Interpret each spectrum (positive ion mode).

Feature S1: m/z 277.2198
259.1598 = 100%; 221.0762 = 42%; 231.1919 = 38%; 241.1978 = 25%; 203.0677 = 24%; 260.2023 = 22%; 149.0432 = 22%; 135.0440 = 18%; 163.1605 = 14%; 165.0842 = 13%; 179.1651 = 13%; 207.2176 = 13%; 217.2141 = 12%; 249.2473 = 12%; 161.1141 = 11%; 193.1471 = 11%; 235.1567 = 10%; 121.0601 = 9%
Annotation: Best ion formula, uncertain: C18H29O2+. This scan alone may not settle the call. Some main peaks are unassigned, so the spectrum may be mixed. RT = 768 s

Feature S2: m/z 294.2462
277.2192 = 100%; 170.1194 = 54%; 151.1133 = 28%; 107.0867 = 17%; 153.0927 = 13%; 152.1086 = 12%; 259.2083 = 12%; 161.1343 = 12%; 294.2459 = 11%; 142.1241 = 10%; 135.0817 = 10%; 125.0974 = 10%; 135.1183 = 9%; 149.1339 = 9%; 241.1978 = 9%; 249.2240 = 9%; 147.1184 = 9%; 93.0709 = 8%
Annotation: Best ion formula, uncertain: C18H32NO2+. (p = 0.80). RT = 748 s.
Peak assignments: m/z 294.2459 precursor | m/z 277.2192 C18H29O2+ (loss of NH3) | m/z 259.2083 C18H27O+ (loss of H2O + NH3) | m/z 249.2240 C17H29O+ (loss of CH3NO) | m/z 241.1978 C18H25+ (loss of 2 H2O + NH3) | m/z 170.1194 C9H16NO2+ (loss of C9H16) | m/z 161.1343 C12H17+ (loss of C6H15NO2) | m/z 153.0927 C9H13O2+ (loss of C9H19N) | m/z 152.1086 C9H14NO+ (loss of C9H18O) | m/z 151.1133 C10H15O+ (loss of C8H17NO) | m/z 149.1339 C11H17+ (loss of C7H15NO2) | m/z 147.1184 C11H15+ (loss of C7H17NO2) | m/z 142.1241 C8H16NO+ (loss of C10H16O) | m/z 135.1183 C10H15+ (loss of C8H17NO2) | m/z 135.0817 C9H11O+ (loss of C9H21NO) | m/z 125.0974 C8H13O+ (loss of C10H19NO) | m/z 107.0867 C8H11+ (loss of C10H21NO2) | m/z 93.0709 C7H9+

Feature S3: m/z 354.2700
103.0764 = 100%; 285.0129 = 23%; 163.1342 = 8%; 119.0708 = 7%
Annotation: Formula candidates: C20H36NO4+ (score 0.13, explains 45%). By mass alone: 163.1342 C8H19O3+, 119.0708 C5H11O3+. RT = 709 s

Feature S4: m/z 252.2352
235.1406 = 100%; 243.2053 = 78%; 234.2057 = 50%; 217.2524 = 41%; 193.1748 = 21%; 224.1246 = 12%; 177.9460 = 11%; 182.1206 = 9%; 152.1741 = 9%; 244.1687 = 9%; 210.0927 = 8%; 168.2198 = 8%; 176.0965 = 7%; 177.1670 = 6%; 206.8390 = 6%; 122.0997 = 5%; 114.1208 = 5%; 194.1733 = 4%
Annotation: Best ion formula, uncertain: C16H30NO+. Another ion of the same compound would help confirm this. Some main peaks are unassigned, so the spectrum may be mixed. RT = 639 s

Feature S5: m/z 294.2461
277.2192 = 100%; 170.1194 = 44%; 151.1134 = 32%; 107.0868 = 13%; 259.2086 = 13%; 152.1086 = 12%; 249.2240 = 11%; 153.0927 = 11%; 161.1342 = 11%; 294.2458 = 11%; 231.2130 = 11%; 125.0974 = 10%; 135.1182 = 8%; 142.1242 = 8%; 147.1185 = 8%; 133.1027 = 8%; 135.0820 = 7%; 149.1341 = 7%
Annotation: Best ion formula, uncertain: C18H32NO2+. (p = 0.80). RT = 686 s.
Peak assignments: m/z 294.2458 precursor | m/z 277.2192 C18H29O2+ (loss of NH3) | m/z 259.2086 C18H27O+ (loss of H2O + NH3) | m/z 249.2240 C17H29O+ (loss of CH3NO) | m/z 231.2130 C17H27+ (loss of CH5NO2) | m/z 170.1194 C9H16NO2+ (loss of C9H16) | m/z 161.1342 C12H17+ (loss of C6H15NO2) | m/z 153.0927 C9H13O2+ (loss of C9H19N) | m/z 152.1086 C9H14NO+ (loss of C9H18O) | m/z 151.1134 C10H15O+ (loss of C8H17NO) | m/z 149.1341 C11H17+ (loss of C7H15NO2) | m/z 147.1185 C11H15+ (loss of C7H17NO2) | m/z 142.1242 C8H16NO+ (loss of C10H16O) | m/z 135.1182 C10H15+ (loss of C8H17NO2) | m/z 135.0820 C9H11O+ (loss of C9H21NO) | m/z 133.1027 C10H13+ (loss of C8H19NO2) | m/z 125.0974 C8H13O+ (loss of C10H19NO) | m/z 107.0868 C8H11+ (loss of C10H21NO2)

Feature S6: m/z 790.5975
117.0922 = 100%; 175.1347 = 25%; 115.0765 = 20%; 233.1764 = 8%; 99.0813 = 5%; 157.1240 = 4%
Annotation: [M+NH4]+ of C39H80O14; best candidate, uncertain: CC(O)COC(C)COC(C)COC(C)COC(C)COC(C)COC(C)COC(C)COC(C)COC(C)COC(C)COC(C)COC(C)CO. (p = 0.60). RT = 853 s.
Candidates for C39H80O14 [M+NH4]+, with the chance of each: CC(O)COC(C)COC(C)COC(C)COC(C)COC(C)COC(C)COC(C)COC(C)COC(C)COC(C)COC(C)COC(C)CO 0.60 | not listed 0.40
Peak assignments: m/z 233.1764 C12H25O4+ | m/z 175.1347 C9H19O3+ | m/z 157.1240 C9H17O2+ | m/z 117.0922 C6H13O2+ | m/z 115.0765 C6H11O2+ | m/z 99.0813 C6H11O+

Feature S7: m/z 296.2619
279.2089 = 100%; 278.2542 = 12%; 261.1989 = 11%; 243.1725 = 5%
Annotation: The ion is C18H34NO2+. This scan alone may not settle the call. Some main peaks are unassigned, so the spectrum may be mixed. RT = 660 s

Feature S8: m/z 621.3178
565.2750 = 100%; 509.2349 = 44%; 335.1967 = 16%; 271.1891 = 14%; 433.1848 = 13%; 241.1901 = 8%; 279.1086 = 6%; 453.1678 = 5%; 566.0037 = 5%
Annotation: The ion is C33H51O7P2+. This scan alone may not settle the call. Some main peaks are unassigned, so the spectrum may be mixed. RT = 654 s

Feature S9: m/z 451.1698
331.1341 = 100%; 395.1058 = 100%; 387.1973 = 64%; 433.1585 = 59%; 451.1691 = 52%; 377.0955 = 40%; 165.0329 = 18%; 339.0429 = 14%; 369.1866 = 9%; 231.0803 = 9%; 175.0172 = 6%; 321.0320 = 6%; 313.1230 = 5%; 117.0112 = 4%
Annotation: Mass differences fit H2O to 433.1585, C4H8 to 395.1058. RT = 749 s

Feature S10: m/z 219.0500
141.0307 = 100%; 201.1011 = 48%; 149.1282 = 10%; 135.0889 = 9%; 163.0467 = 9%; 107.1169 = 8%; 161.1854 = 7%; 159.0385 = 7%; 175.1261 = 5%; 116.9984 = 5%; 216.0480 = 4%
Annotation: The ion is C12H11O2S+. This scan alone may not settle the call. Some main peaks are unassigned, so the spectrum may be mixed. RT = 720 s

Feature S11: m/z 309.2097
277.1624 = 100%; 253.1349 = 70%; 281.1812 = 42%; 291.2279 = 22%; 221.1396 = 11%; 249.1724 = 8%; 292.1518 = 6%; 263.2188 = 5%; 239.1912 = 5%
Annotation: The ion is C18H29O4+. This scan alone may not settle the call. Some main peaks are unassigned, so the spectrum may be mixed. RT = 647 s

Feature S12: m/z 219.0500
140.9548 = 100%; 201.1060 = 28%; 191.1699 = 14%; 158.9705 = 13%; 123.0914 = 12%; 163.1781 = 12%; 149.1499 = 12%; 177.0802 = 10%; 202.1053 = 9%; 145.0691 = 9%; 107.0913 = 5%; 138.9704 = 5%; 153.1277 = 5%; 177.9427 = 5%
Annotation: The ion is C12H11O2S+. This scan alone may not settle the call. Some main peaks are unassigned, so the spectrum may be mixed. RT = 721 s

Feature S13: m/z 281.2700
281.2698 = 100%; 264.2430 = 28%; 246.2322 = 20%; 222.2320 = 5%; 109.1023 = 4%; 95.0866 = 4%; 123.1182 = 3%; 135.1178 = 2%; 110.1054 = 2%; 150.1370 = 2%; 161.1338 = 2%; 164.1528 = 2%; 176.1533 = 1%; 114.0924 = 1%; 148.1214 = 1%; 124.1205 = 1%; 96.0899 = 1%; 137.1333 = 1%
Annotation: Best ion formula, uncertain: C18H34NO+. The selected precursor is its M+1 isotope peak. RT = 779 s

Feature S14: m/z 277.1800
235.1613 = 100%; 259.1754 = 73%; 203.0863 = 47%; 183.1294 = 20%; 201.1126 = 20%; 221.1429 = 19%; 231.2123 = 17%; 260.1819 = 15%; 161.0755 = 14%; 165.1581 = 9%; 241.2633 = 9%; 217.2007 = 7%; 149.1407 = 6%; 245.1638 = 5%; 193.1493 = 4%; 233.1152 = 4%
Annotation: Best ion formula, uncertain: C17H25O3+. This scan alone may not settle the call. Some main peaks are unassigned, so the spectrum may be mixed. RT = 831 s

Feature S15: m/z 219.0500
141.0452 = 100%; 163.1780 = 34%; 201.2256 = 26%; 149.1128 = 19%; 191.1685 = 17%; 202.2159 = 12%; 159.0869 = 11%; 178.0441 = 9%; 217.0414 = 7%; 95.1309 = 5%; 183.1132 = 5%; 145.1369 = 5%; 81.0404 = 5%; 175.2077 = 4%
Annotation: The ion is C12H11O2S+. This scan alone may not settle the call. Some main peaks are unassigned, so the spectrum may be mixed. RT = 801 s

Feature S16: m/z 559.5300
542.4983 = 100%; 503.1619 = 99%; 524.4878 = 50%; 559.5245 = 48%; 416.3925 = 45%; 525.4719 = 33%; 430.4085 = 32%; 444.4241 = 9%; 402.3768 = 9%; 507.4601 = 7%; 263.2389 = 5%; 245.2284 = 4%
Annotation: Best ion formula, uncertain: C36H67N2O2+. (p = 0.81). RT = 840 s.
Peak assignments: m/z 559.5245 precursor | m/z 542.4983 C36H64NO2+ (loss of NH3) | m/z 524.4878 C36H62NO+ (loss of H2O + NH3) | m/z 444.4241 C30H54NO+ (loss of C6H13NO) | m/z 430.4085 C29H52NO+ (loss of C7H15NO) | m/z 416.3925 C28H50NO+ (loss of C8H17NO) | m/z 402.3768 C27H48NO+ (loss of C9H19NO) | m/z 263.2389 C18H31O+ | m/z 245.2284 C18H29+

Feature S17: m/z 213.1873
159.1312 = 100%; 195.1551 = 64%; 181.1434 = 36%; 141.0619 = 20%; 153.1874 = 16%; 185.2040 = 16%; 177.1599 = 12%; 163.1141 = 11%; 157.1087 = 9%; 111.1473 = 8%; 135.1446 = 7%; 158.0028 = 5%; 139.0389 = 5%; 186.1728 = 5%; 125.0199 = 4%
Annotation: Best ion formula, uncertain: C13H25O2+. This scan alone may not settle the call. Some main peaks are unassigned, so the spectrum may be mixed. RT = 713 s

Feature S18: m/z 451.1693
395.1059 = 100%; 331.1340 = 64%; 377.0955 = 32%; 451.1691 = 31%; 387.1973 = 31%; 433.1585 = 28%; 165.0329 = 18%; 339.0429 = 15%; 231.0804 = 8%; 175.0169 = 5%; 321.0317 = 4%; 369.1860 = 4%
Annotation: Formula candidates: C21H28N2O7P+ (score 0.09, explains 100%). Mass differences fit H2O to 433.1585, C4H8 to 395.1059. RT = 837 s

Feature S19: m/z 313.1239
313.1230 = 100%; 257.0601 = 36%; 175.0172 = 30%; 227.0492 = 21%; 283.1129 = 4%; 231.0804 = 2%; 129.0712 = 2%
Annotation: Formula candidates: C15H22O5P+ (score 0.09, explains 93%); C17H17N2O4+ (score 0.08, explains 96%). Mass differences fit CH2O to 283.1129, C4H8 to 257.0601. RT = 626 s

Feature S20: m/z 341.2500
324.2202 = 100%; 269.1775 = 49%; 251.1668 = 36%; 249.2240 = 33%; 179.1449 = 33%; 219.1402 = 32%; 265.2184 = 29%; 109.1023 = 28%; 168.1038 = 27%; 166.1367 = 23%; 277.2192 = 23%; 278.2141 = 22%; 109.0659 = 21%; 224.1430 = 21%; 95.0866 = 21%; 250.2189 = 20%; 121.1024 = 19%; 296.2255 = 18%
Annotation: Not annotated. RT = 758 s

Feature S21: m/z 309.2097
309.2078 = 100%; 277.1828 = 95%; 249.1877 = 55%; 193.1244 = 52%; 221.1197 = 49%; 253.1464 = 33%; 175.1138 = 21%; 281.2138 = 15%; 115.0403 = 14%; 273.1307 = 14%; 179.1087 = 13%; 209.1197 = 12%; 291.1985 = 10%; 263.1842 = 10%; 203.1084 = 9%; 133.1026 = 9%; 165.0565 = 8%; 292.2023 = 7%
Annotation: Likely formula C18H28O4 ([M+H]+, ion C18H29O4+). (p = 0.74). RT = 644 s.
Peak assignments: m/z 309.2078 precursor | m/z 291.1985 C18H27O3+ (loss of H2O) | m/z 281.2138 C17H29O3+ (loss of CO) | m/z 277.1828 C17H25O3+ (loss of CH4O) | m/z 253.1464 C14H21O4+ (loss of C4H8) | m/z 249.1877 C16H25O2+ (loss of C2H4O2) | m/z 221.1197 C13H17O3+ (loss of C5H12O) | m/z 209.1197 C12H17O3+ (loss of C6H12O) | m/z 193.1244 C12H17O2+ (loss of C6H12O2) | m/z 179.1087 C11H15O2+ (loss of C7H14O2) | m/z 175.1138 C12H15O+ (loss of C6H14O3) | m/z 165.0565 C9H9O3+ (loss of C9H20O) | m/z 133.1026 C10H13+ (loss of C8H16O4) | m/z 115.0403 C5H7O3+ (loss of C13H22O)

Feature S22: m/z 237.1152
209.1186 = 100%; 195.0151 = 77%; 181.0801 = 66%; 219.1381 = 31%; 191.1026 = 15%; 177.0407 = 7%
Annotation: The ion is C13H17O4+. This scan alone may not settle the call. Some main peaks are unassigned, so the spectrum may be mixed. RT = 612 s

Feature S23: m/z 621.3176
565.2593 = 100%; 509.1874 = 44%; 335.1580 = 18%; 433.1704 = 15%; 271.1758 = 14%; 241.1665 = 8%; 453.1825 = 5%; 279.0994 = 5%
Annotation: Likely formula C33H50O7P2 ([M+H]+, ion C33H51O7P2+). This scan alone may not settle the call. (p = 0.89). RT = 844 s.
Candidates for C33H50O7P2 [M+H]+, with the chance of each: CC(C)(C)c1ccc(OP2OCC3(CO2)COP(=O)(Oc2ccc(C(C)(C)C)cc2C(C)(C)C)OC3)c(C(C)(C)C)c1 0.29 | CC(C)(C)c1ccc(OP2(=O)OCC3(CO2)COP(=O)(c2ccc(C(C)(C)C)cc2C(C)(C)C)OC3)c(C(C)(C)C)c1 (in silico) 0.03 | not listed 0.68
Peak assignments: m/z 565.2593 C29H43O7P2+ (loss of C4H8) | m/z 509.1874 C25H35O7P2+ (loss of C8H16) | m/z 433.1704 C23H31O4P2+ (loss of C10H20O3)

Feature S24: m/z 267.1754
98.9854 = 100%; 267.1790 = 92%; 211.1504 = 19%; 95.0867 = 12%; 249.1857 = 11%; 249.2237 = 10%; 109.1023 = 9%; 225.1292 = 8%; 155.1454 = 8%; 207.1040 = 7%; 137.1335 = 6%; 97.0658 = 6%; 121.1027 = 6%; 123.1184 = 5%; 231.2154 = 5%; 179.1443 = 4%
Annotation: By mass alone: 123.1184 C9H15+, 121.1027 C9H13+, 95.0867 C7H11+. RT = 766 s

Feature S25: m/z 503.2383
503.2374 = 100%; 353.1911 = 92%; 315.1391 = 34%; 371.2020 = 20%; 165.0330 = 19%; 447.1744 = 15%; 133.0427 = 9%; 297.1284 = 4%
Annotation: Formula candidates: C31H36O4P+ (score 0.66, explains 94%); C24H41O7P2+ (score 0.10, explains 94%). Top candidate: [M+H]+ of C31H35O4P. Assuming C31H36O4P+: peaks explained: 447.1744 C27H28O4P+, 165.0330 C5H10O4P+. Mass differences fit C4H8 to 447.1744. RT = 647 s

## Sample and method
Organism or sample type: Mus musculus
MS platform: LTQ Orbitrap Velos
Preparation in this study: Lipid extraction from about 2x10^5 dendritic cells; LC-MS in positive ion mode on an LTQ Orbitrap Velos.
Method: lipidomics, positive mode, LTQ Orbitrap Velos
Time: 8 h
Treatment: mock inoculum
Material: dendritic cells
Study: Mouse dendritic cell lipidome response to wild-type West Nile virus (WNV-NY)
